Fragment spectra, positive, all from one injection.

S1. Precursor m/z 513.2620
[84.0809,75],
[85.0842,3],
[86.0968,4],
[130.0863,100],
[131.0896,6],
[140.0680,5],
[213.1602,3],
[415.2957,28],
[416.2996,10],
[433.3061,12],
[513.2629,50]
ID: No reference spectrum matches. Formula: undetermined. Losses from the precursor: SO3 to 433.3061. Fragments with one fitting formula: 84.0809 C5H10N+. Possible markers: 84.0809 (lysine or pipecolate immonium). RT = 1.7 min

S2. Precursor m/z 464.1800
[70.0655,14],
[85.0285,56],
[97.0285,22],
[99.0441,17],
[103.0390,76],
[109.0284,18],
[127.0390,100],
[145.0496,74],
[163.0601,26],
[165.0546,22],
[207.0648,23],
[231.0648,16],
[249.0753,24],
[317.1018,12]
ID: [M+NH4]+ of C19H26O12; a weak lead is COc1cc(OC2OC(COC(=O)CC(C)(O)CC(=O)O)C(O)C(O)C2O)ccc1O or something close to it. RT = 1.7 min.
Peak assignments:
85.0285 = C4H5O2+
97.0285 = C5H5O2+
99.0441 = C5H7O2+
103.0390 = C4H7O3+
109.0284 = C6H5O2+
127.0390 = C6H7O3+
145.0496 = C6H9O4+
163.0601 = C6H11O5+
165.0546 = C9H9O3+
207.0648 = C11H11O4+
231.0648 = C13H11O4+
249.0753 = C13H13O5+
317.1018 = C17H17O6+
Candidates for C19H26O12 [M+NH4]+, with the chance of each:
COc1cc(OC2OC(COC(=O)CC(C)(O)CC(=O)O)C(O)C(O)C2O)ccc1O (28%)
other (72%)

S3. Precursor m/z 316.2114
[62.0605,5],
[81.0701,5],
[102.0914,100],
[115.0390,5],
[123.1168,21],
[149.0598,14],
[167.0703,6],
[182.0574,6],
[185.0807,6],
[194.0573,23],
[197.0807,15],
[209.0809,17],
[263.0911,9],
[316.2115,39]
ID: Likely formula C16H29NO5 ([M+H]+, ion C16H30NO5+). RT = 1.7 min.
Peak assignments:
62.0605 = C2H8NO+
81.0701 = C6H9+
102.0914 = C5H12NO+
115.0390 = C5H7O3+
123.1168 = C9H15+
149.0598 = C9H9O2+
167.0703 = C9H11O3+
185.0807 = C9H13O4+
316.2115 = C16H30NO5+ precursor
Candidates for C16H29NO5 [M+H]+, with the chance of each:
COC(=O)CCC(=O)OCCN1C(C)(C)CC(O)CC1(C)C (13%)
other (87%)

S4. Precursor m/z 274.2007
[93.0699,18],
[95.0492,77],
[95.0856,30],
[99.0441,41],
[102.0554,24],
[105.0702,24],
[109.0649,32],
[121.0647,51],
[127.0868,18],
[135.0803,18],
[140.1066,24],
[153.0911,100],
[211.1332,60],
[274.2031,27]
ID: Ion formula C14H28NO4+; adduct and structure open. This scan alone may not settle the call. RT = 1.7 min.
Peak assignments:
93.0699 = C7H9+
95.0492 = C6H7O+
95.0856 = C7H11+
99.0441 = C5H7O2+
105.0702 = C8H9+
109.0649 = C7H9O+
121.0647 = C8H9O+
135.0803 = C9H11O+
211.1332 = C12H19O3+ loss of C2H9NO
274.2031 = C14H28NO4+ precursor

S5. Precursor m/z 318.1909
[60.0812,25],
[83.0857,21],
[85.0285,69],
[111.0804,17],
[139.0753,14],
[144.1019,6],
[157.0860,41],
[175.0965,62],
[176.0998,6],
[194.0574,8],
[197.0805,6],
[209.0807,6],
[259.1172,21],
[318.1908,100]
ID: A weak lead: CAR 8:1;O2, C15H27NO6, [M+H]+. RT = 1.7 min.
Peak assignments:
60.0812 = C3H10N+
83.0857 = C6H11+
85.0285 = C4H5O2+
111.0804 = C7H11O+
139.0753 = C8H11O2+
144.1019 = C7H14NO2+
157.0860 = C8H13O3+
175.0965 = C8H15O4+
259.1172 = C12H19O6+ loss of C3H9N
318.1908 = C15H28NO6+ precursor

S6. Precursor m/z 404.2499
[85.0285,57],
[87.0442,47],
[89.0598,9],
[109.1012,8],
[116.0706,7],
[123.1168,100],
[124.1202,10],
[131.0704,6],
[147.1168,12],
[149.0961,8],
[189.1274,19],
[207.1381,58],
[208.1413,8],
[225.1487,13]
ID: Ion formula probably C16H38NO10+. Another ion of the same compound would help confirm this. RT = 1.8 min.
Peak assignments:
85.0285 = C4H5O2+
87.0442 = C4H7O2+
89.0598 = C4H9O2+
109.1012 = C8H13+
116.0706 = C5H10NO2+
123.1168 = C9H15+
131.0704 = C6H11O3+
147.1168 = C11H15+
149.0961 = C10H13O+
189.1274 = C13H17O+
207.1381 = C13H19O2+
225.1487 = C13H21O3+

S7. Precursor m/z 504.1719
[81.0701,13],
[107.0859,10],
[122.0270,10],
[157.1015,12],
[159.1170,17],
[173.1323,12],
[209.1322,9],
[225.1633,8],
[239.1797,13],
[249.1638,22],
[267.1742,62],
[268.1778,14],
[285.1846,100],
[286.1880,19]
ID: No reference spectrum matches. Formula: undetermined. Fragments with one fitting formula: 173.1323 C13H17+, 159.1170 C12H15+, 157.1015 C12H13+, 107.0859 C8H11+, 81.0701 C6H9+. RT = 1.8 min

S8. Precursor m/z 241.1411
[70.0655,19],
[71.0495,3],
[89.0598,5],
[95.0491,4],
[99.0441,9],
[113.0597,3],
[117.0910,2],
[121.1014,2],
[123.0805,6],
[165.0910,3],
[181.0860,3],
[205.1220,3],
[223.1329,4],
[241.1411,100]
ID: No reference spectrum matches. Formula: undetermined. Fragments with one fitting formula: 89.0598 C4H9O2+, 70.0655 C4H8N+. Possible markers: 89.0598 (polyethylene glycol unit), 70.0655 (proline immonium). RT = 1.8 min

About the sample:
Sample origin: Homo sapiens
Acquired on: Q Exactive
Material: feces
Time: day 14
Method: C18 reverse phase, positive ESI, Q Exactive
Extract: ethanol-water (9:1)
MassIVE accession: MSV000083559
